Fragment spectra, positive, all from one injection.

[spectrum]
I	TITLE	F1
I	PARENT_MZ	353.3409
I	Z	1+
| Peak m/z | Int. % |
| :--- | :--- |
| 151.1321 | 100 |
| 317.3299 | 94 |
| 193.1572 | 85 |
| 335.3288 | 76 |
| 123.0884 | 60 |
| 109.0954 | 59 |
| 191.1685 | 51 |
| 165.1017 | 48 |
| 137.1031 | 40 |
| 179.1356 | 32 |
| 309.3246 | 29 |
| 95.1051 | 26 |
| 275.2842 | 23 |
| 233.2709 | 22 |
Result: The ion is C23H45O2+. A better scan would help confirm this. Some main peaks are unassigned, so the spectrum may be mixed. RT = 25.1 min

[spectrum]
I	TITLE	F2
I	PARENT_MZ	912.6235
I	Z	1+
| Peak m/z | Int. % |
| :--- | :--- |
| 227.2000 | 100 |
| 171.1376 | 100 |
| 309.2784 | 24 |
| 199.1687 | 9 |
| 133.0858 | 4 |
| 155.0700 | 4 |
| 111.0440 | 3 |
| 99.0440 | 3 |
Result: Tentative composition C46H90NO16+. Estimated probability 0.57. RT = 25.2 min.
Peak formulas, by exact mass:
- m/z 171.1376 C10H19O2+
- m/z 199.1687 C12H23O2+
- m/z 227.2000 C14H27O2+
- m/z 309.2784 C20H37O2+

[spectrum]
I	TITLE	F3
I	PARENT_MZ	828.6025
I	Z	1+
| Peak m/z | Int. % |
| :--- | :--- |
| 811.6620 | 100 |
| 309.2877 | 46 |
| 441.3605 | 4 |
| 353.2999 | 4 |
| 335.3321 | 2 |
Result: The ion is C42H86NO14+. A better scan would help confirm this. Some main peaks are unassigned, so the spectrum may be mixed. RT = 24.8 min

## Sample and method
Organism: Homo sapiens
MS platform: LTQ Orbitrap Velos
Preparation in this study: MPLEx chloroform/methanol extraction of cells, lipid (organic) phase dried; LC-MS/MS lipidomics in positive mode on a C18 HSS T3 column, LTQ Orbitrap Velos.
Material: primary lung fibroblasts
Time: 24 h
Treatment: icMERS-CoV infection
Method: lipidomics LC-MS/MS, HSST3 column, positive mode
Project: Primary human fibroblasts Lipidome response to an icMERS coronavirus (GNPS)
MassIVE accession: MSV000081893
